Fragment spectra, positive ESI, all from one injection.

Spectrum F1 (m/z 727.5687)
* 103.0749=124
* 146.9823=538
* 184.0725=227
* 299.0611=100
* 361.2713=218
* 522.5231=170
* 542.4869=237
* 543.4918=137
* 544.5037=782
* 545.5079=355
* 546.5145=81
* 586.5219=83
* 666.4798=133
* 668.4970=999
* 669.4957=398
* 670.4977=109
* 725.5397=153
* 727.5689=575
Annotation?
C39H81N2NaO6P+; most likely C39H81N2O6P as [M+Na]+. No structure assigned. Estimated probability 0.87. tR 8.6 min.
Assigned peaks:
727.5689 C39H81N2NaO6P+ precursor
669.4957 C35H71N2NaO6P+
668.4970 C36H72NNaO6P+
146.9823 C2H5NaO4P+
103.0749 C5H11O2+

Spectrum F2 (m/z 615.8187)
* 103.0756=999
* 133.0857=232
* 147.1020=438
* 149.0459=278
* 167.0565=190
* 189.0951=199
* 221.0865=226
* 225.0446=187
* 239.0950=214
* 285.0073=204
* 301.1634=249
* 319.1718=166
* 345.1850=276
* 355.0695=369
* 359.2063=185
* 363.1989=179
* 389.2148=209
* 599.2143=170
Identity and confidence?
Reads as siloxane background ion. This scan alone may not settle the call. Estimated probability 0.93. tR 9.6 min.

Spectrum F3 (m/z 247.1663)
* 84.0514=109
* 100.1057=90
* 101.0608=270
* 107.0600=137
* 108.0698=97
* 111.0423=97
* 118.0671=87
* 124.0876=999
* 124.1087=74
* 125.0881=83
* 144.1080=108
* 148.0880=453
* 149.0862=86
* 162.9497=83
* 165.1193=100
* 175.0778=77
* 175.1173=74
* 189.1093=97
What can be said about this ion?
Best ion formula, uncertain: C12H19N6+. Estimated probability 0.62. tR 7.3 min.
Assigned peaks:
148.0880 C8H10N3+
124.0876 C6H10N3+
118.0671 C8H8N+
107.0600 C6H7N2+

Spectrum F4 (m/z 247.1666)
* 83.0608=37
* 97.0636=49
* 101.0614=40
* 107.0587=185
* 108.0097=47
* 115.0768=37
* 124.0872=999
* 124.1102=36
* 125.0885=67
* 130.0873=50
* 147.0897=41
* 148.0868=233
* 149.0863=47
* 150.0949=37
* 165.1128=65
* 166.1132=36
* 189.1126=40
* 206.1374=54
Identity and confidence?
Best ion formula, uncertain: C12H19N6+. Estimated probability 0.74. tR 8.9 min.
Assigned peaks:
189.1126 C10H13N4+
165.1128 C8H13N4+
148.0868 C8H10N3+
124.0872 C6H10N3+
107.0587 C6H7N2+

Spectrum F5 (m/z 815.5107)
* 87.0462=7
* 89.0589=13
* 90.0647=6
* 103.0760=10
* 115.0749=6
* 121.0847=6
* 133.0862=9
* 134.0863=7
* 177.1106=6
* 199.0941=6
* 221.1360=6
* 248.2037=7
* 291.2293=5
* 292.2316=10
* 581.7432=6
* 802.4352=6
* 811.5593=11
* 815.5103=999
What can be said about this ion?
Tentatively CCCCCCCCCc1ccc(OCCOCCOCCOCCOCCOCCOCCOCCOCCOCCOCCOCCOCCO)cc1 (C41H76O14, [M+Na]+). Another ion of the same compound would help confirm this. Estimated probability 0.62. tR 7.0 min.
Assigned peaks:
815.5103 C41H76NaO14+ precursor
221.1360 C10H21O5+
199.0941 C8H16NaO4+
177.1106 C8H17O4+
133.0862 C6H13O3+
121.0847 C5H13O3+
115.0749 C6H11O2+
103.0760 C5H11O2+
89.0589 C4H9O2+

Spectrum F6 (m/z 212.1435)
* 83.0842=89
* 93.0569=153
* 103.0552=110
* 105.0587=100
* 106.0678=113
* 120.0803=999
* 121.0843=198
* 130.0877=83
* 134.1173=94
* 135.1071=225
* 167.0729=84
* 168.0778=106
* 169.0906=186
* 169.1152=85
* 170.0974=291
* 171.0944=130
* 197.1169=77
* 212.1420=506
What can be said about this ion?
C15H18N+; most likely C15H17N as [M+H]+. No structure assigned. Estimated probability 0.82. tR 9.8 min.
Possible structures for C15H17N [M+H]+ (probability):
N-phenyl-4-propan-2-ylaniline, CC(C)c1ccc(Nc2ccccc2)cc1: 0.19
N-phenyl-3-propan-2-ylaniline, CC(C)c1cccc(Nc2ccccc2)c1: 0.03
not listed: 0.78
Assigned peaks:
212.1420 C15H18N+ precursor
170.0974 C12H12N+
120.0803 C8H10N+
103.0552 C8H7+
83.0842 C6H11+

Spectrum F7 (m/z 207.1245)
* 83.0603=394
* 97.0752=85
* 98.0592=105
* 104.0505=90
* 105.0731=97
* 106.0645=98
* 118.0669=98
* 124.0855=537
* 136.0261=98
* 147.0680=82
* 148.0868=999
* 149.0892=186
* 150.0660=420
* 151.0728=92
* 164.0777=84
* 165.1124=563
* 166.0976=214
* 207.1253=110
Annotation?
Best ion formula, uncertain: C10H15N4O+. Estimated probability 0.56. tR 9.7 min.
Assigned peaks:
207.1253 C10H15N4O+ precursor
166.0976 C8H12N3O+
165.1124 C8H13N4+
150.0660 C7H8N3O+
148.0868 C8H10N3+
124.0855 C6H10N3+
118.0669 C8H8N+
106.0645 C7H8N+
104.0505 C7H6N+
98.0592 C5H8NO+
97.0752 C5H9N2+
83.0603 C4H7N2+

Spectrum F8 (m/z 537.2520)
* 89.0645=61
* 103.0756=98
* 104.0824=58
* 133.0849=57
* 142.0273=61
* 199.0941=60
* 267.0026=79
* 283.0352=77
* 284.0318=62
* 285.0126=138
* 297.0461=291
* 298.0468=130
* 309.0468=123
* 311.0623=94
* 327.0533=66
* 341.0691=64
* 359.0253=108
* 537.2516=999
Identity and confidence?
Small ions: 104.0824 C3H10N3O+. tR 7.4 min.

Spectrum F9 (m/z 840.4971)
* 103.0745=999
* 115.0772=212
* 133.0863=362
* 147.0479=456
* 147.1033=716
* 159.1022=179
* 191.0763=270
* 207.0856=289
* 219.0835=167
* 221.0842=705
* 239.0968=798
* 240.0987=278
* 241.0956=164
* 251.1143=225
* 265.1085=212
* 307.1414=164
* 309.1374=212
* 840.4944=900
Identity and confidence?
Small ions: 115.0772 C6H11O2+. tR 7.9 min.

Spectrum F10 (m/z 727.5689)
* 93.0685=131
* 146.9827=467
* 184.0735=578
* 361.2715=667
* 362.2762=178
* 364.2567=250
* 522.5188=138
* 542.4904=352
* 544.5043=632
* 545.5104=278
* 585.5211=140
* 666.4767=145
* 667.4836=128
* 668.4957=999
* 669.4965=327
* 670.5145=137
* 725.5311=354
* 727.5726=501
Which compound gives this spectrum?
Best ion formula, uncertain: C39H81N2NaO6P+. Estimated probability 0.66. tR 8.5 min.
Assigned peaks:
727.5726 C39H81N2NaO6P+ precursor
670.5145 C36H74NNaO6P+
668.4957 C36H72NNaO6P+

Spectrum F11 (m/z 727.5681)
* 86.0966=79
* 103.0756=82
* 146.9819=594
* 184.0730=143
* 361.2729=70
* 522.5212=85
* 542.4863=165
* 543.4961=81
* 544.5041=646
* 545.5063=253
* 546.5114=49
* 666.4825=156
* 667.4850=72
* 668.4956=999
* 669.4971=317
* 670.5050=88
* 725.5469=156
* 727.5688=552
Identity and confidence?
C39H81N2NaO6P+; most likely C39H81N2O6P as [M+Na]+. No structure assigned. Likely class: Sphingolipids. Estimated probability 0.89. tR 8.6 min.
Assigned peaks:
727.5688 C39H81N2NaO6P+ precursor
668.4956 C36H72NNaO6P+
103.0756 C5H11O2+
86.0966 C5H12N+

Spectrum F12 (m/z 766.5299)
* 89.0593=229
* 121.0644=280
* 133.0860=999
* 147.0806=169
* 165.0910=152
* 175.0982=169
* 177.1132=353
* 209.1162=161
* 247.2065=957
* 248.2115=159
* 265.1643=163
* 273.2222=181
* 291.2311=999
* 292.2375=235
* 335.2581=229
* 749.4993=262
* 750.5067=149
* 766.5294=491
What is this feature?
Best ion formula, uncertain: C39H76NO13+. Estimated probability 0.59. tR 7.1 min.
Possible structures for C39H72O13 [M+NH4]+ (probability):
CCCCCCCCCc1ccc(OCCOCCOCCOCCOCCOCCOCCOCCOCCOCCOCCOCCO)cc1: 0.48
not listed: 0.52
Assigned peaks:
766.5294 C39H76NO13+ precursor
750.5067 C38H72NO13+
749.4993 C39H73O13+
335.2581 C21H35O3+
291.2311 C19H31O2+
273.2222 C19H29O+
265.1643 C12H25O6+
247.2065 C17H27O+
209.1162 C12H17O3+
177.1132 C8H17O4+
175.0982 C8H15O4+
165.0910 C10H13O2+
147.0806 C10H11O+
133.0860 C6H13O3+
121.0644 C8H9O+
89.0593 C4H9O2+

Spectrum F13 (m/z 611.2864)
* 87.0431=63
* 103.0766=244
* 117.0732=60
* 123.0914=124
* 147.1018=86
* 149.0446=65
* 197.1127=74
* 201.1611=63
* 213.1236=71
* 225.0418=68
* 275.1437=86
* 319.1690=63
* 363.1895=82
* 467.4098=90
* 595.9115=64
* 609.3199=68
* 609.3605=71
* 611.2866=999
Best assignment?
Small ions: 87.0431 C4H7O2+. tR 9.1 min.

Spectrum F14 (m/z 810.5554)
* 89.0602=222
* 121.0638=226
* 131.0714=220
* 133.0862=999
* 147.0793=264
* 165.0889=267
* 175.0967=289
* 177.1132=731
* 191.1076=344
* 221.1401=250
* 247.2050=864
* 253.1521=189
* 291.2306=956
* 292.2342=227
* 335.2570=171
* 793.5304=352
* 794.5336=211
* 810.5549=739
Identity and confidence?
Best ion formula, uncertain: C41H80NO14+. This scan alone may not settle the call. Estimated probability 0.67. tR 7.0 min.
Assigned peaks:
810.5549 C41H80NO14+ precursor
794.5336 C40H76NO14+
793.5304 C41H77O14+
335.2570 C21H35O3+
291.2306 C19H31O2+
247.2050 C17H27O+
221.1401 C10H21O5+
191.1076 C12H15O2+
177.1132 C8H17O4+
175.0967 C8H15O4+
147.0793 C10H11O+
133.0862 C6H13O3+
131.0714 C6H11O3+
121.0638 C8H9O+
89.0602 C4H9O2+

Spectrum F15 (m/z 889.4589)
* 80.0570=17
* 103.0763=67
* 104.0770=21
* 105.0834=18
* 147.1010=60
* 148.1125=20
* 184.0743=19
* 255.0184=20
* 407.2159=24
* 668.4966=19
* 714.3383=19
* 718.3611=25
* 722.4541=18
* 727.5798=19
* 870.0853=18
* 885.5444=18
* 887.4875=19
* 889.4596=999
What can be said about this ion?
Unknown. tR 8.4 min.

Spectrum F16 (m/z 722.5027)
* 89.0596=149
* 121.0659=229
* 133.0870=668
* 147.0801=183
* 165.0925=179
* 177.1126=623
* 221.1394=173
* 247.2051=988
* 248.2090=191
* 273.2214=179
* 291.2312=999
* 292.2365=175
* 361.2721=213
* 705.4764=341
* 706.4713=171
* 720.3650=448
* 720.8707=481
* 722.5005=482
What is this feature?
[M+NH4]+ of C37H68O12; a weak lead is CCCCCCCCCc1ccc(OCCOCCOCCOCCOCCOCCOCCOCCOCCOCCOCCO)cc1 or something close to it. Estimated probability 0.52. tR 7.1 min.
Possible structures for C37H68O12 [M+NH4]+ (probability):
CCCCCCCCCc1ccc(OCCOCCOCCOCCOCCOCCOCCOCCOCCOCCOCCO)cc1: 0.27
CCCCCCC(C)(C)c1ccc(OCCOCCOCCOCCOCCOCCOCCOCCOCCOCCOCCO)cc1: 0.14
CCC(C)CCC(CC)c1ccc(OCCOCCOCCOCCOCCOCCOCCOCCOCCOCCOCCO)cc1: 0.03
not listed: 0.56
Assigned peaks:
722.5005 C37H72NO12+ precursor
706.4713 C36H68NO12+
705.4764 C37H69O12+
361.2721 C23H37O3+
291.2312 C19H31O2+
273.2214 C19H29O+
247.2051 C17H27O+
221.1394 C10H21O5+
177.1126 C8H17O4+
165.0925 C10H13O2+
147.0801 C10H11O+
133.0870 C6H13O3+
121.0659 C8H9O+
89.0596 C4H9O2+

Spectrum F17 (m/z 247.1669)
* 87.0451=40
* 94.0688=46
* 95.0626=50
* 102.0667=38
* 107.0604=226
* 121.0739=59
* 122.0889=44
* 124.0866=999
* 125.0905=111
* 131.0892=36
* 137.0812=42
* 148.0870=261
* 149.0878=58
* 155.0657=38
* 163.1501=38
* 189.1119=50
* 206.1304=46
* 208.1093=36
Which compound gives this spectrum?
Best ion formula, uncertain: C16H23O2+. This scan alone may not settle the call. Estimated probability 0.79. tR 8.4 min.
Assigned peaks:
87.0451 C4H7O2+

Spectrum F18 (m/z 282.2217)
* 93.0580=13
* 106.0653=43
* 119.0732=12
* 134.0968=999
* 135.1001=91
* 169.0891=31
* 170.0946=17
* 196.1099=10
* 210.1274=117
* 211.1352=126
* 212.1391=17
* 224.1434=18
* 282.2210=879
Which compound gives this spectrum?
Tentatively N-phenyl-4-(2,4,4-trimethylpentan-2-yl)aniline, CC(C)(C)CC(C)(C)c1ccc(Nc2ccccc2)cc1 (C20H27N, [M+H]+). Likely class: Benzene and substituted derivatives. Estimated probability 0.58. tR 8.5 min.
Possible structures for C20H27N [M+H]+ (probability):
N-phenyl-4-(2,4,4-trimethylpentan-2-yl)aniline, CC(C)(C)CC(C)(C)c1ccc(Nc2ccccc2)cc1: 0.58
DBDPA, CC(C)(C)c1ccc(Nc2ccc(C(C)(C)C)cc2)cc1: 0.10
4-(2-methylheptan-2-yl)-N-phenylaniline, CCCCCC(C)(C)c1ccc(Nc2ccccc2)cc1: 0.06
not listed: 0.26
Assigned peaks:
282.2210 C20H28N+ precursor
210.1274 C15H16N+
134.0968 C9H12N+
106.0653 C7H8N+

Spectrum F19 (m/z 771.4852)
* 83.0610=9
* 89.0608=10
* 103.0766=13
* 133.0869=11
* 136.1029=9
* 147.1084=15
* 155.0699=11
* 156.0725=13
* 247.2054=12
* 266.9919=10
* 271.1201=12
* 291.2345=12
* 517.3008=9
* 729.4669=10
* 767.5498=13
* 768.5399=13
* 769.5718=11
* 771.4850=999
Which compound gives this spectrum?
Best ion formula, uncertain: C39H72NaO13+. Another ion of the same compound would help confirm this. tR 7.0 min.

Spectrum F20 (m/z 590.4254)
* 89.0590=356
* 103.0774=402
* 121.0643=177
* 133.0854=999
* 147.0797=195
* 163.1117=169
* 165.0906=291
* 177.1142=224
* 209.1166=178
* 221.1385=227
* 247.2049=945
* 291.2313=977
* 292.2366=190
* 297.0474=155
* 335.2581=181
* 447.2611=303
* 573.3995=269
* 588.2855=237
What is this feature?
[M+NH4]+ of C31H56O9; a weak lead is CCCCCCCCCc1ccc(OCCOCCOCCOCCOCCOCCOCCOCCO)cc1 or something close to it. Likely class: Benzene and substituted derivatives. Estimated probability 0.52. tR 7.2 min.
Possible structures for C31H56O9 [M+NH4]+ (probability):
CCCCCCC(C)(C)c1ccc(OCCOCCOCCOCCOCCOCCOCCOCCO)cc1: 0.19
CCCCCCCCCc1ccc(OCCOCCOCCOCCOCCOCCOCCOCCO)cc1: 0.19
not listed: 0.62
Assigned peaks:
573.3995 C31H57O9+
447.2611 C22H39O9+
291.2313 C19H31O2+
247.2049 C17H27O+
209.1166 C12H17O3+
165.0906 C10H13O2+
163.1117 C11H15O+
147.0797 C10H11O+
121.0643 C8H9O+
103.0774 C5H11O2+

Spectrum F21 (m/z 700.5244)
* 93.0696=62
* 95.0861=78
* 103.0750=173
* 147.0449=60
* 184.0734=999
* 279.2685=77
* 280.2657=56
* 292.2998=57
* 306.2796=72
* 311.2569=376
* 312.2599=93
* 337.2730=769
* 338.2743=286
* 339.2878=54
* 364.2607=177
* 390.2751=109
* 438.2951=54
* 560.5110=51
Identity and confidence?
Best ion formula, uncertain: C39H75NO7P+. Likely class: Glycerophospholipids. Estimated probability 0.83. tR 8.7 min.
Assigned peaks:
438.2951 C21H45NO6P+
390.2751 C20H41NO4P+
339.2878 C21H39O3+
337.2730 C21H37O3+
311.2569 C19H35O3+
306.2796 C20H36NO+
292.2998 C20H38N+
280.2657 C18H34NO+
279.2685 C19H35O+
184.0734 C5H15NO4P+
147.0449 C9H7O2+
103.0750 C5H11O2+
95.0861 C7H11+
93.0696 C7H9+

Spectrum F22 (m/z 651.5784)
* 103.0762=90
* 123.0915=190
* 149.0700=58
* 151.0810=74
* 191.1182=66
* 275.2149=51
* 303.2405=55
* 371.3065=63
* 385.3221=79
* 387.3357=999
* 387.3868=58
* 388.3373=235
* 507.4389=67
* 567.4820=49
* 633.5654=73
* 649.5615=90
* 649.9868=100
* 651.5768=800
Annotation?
Candidate ion formulas, none certain: C43H75N2O2+ (score 0.18, explains 77%). tR 9.8 min.

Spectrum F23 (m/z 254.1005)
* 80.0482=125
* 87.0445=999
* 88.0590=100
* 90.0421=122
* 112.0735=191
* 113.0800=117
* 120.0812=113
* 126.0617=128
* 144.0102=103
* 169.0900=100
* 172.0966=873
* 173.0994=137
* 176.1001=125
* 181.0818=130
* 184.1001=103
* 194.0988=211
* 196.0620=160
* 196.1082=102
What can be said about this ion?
Neutral losses: C2H8NO4P to 113.0800. Small ions: 87.0445 C4H7O2+. Candidate ion formulas, none certain: C12H16NO5+ (score 0.25, explains 48%). tR 9.4 min.

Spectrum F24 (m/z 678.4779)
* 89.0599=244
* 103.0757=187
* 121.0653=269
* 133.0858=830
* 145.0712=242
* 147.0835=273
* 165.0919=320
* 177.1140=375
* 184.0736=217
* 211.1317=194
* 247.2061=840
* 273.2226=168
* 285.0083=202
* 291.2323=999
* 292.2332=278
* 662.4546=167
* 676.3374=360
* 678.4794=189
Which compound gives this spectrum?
C35H68NO11+; most likely C35H64O11 as [M+NH4]+. No structure assigned. Estimated probability 0.75. tR 7.1 min.
Possible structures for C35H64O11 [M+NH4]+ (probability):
CCCCCCCCCc1ccc(OCCOCCOCCOCCOCCOCCOCCOCCOCCOCCO)cc1: 0.27
CCCCCCC(C)(C)c1ccc(OCCOCCOCCOCCOCCOCCOCCOCCOCCOCCO)cc1: 0.16
CC(C)CC(C)CC(C)c1ccc(OCCOCCOCCOCCOCCOCCOCCOCCOCCOCCO)cc1: 0.04
not listed: 0.53
Assigned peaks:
678.4794 C35H68NO11+ precursor
662.4546 C34H64NO11+
291.2323 C19H31O2+
273.2226 C19H29O+
247.2061 C17H27O+
211.1317 C12H19O3+
177.1140 C8H17O4+
165.0919 C10H13O2+
133.0858 C6H13O3+
121.0653 C8H9O+
103.0757 C5H11O2+
89.0599 C4H9O2+

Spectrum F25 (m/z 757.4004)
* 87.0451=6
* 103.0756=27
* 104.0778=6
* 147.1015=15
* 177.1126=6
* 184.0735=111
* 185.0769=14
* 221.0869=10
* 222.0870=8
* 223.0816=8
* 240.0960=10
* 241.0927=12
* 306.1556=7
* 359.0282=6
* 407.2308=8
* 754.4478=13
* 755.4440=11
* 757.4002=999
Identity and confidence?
Small ions: 87.0451 C4H7O2+. tR 7.9 min.

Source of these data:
Acquired on: maXis
Method: C18 reversed phase, positive mode, LC-MS/MS, maXis Impact
Run type: blank
Project: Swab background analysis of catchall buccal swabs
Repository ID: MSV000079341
